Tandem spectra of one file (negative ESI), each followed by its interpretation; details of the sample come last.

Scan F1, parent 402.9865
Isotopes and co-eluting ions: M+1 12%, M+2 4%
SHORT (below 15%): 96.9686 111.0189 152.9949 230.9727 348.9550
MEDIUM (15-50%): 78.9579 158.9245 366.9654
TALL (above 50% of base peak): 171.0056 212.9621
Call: Likely inorganic or metal-containing ion. Estimated probability 0.80. Retention time: 676 s. CE 30.

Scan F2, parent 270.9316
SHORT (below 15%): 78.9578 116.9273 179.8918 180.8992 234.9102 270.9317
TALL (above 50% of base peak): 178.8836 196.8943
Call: Likely inorganic or metal-containing ion. Estimated probability 0.80. Retention time: 676 s. CE 30.

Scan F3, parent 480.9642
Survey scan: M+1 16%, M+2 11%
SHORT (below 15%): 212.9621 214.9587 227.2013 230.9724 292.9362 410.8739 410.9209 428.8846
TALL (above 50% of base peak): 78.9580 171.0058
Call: Likely inorganic or metal-containing ion. Estimated probability 0.80. Retention time: 676 s. CE 30.

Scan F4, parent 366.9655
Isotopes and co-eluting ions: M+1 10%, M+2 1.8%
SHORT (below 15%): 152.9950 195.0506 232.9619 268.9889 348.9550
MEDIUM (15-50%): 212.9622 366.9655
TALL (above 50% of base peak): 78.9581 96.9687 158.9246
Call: Likely inorganic or metal-containing ion. Estimated probability 0.80. Retention time: 677 s. CE 30.

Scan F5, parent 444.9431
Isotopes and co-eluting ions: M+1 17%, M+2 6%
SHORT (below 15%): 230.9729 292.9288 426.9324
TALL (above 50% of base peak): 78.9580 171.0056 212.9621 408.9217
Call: Likely inorganic or metal-containing ion. Estimated probability 0.80. Retention time: 678 s. CE 30.

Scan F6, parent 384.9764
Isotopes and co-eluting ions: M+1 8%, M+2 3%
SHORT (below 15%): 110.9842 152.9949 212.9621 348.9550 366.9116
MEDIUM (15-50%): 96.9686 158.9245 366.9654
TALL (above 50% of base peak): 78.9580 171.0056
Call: Likely inorganic or metal-containing ion. Estimated probability 0.80. Retention time: 678 s. CE 30.

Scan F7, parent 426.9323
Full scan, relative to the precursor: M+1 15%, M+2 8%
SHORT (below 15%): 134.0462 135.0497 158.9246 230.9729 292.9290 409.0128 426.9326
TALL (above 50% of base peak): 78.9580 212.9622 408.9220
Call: Likely inorganic or metal-containing ion. Estimated probability 0.80. Retention time: 678 s. CE 30.

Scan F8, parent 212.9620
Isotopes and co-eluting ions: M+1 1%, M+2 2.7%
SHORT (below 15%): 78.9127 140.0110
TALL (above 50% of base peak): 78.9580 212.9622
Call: Likely inorganic or metal-containing ion. This scan alone may not settle the call. Estimated probability 0.78. Retention time: 679 s. CE 30.

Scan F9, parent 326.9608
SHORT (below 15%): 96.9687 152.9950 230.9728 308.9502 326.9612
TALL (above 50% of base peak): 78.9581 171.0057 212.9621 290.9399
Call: Likely inorganic or metal-containing ion. Estimated probability 0.80. Retention time: 679 s. CE 30.

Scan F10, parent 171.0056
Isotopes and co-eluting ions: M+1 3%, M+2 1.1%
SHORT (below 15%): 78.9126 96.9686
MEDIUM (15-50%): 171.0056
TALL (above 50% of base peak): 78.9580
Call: [M-H]- of C3H9O6P, probably Glycerol 3-phosphate, O=P(O)(O)OCC(O)CO. Class: Glycerophospholipids. Estimated probability 0.74. Retention time: 679 s. CE 30.
Candidates for C3H9O6P [M-H]-, with the chance of each: Glycerol 3-phosphate, O=P(O)(O)OCC(O)CO 74% | Glycerol 2-phosphate, O=P(O)(O)OC(CO)CO 6% | none of these 20%
Annotated peaks: 171.0056 precursor | 96.9686 H2O4P- dihydrogen phosphate | 78.9580 O3P- metaphosphate

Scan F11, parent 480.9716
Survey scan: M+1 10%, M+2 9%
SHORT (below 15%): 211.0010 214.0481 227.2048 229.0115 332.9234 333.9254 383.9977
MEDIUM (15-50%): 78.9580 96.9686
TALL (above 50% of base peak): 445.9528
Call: Likely inorganic or metal-containing ion. Estimated probability 0.80. Retention time: 680 s. CE 30.

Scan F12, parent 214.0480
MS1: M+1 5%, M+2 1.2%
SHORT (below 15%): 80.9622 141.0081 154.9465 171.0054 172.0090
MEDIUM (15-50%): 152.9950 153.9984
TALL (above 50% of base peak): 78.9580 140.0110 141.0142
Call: Tentative composition C5H13NO6P-. Estimated probability 0.89. Retention time: 681 s. CE 30.
Annotated peaks: 152.9950 C3H6O5P- loss of C2H7NO | 140.0110 C2H7NO4P- loss of C3H6O2 | 78.9580 O3P-

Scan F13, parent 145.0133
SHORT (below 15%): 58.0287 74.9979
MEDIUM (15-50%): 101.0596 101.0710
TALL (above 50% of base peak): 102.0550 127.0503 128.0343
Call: No confident formula. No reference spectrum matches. The spectrum may be mixed. Retention time: 682 s. CE 30.

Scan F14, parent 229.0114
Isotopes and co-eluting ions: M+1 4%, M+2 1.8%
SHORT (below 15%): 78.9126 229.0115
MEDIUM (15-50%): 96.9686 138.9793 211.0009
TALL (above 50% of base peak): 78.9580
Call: Tentatively Ribose-5-phosphate, O=CC(O)C(O)C(O)COP(=O)(O)O (C5H11O8P, [M-H]-). Estimated probability 0.57. Retention time: 682 s. CE 30.
Candidates for C5H11O8P [M-H]-, with the chance of each: Ribose-5-phosphate, O=CC(O)C(O)C(O)COP(=O)(O)O 57% | Ribose 5-phosphate, O=P(O)(O)OCC1OC(O)C(O)C1O 8% | none of these 35%
Annotated peaks: 229.0115 precursor | 211.0009 C5H8O7P- loss of H2O | 138.9793 C2H4O5P- loss of C3H6O3 | 96.9686 H2O4P- | 78.9580 O3P-

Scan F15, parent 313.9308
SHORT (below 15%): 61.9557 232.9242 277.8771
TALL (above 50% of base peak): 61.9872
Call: Likely inorganic or metal-containing ion. Estimated probability 0.80. Retention time: 684 s. CE 30.

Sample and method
Species: Mus musculus
Acquired on: Thermo Q Exactive HF-X Orbitrap
Material: Liver
Genotype: wild type
Extract: acetonitrile/methanol/water 4/4/2
Treatment: fed (control)
Method: HILIC negative mode
Project: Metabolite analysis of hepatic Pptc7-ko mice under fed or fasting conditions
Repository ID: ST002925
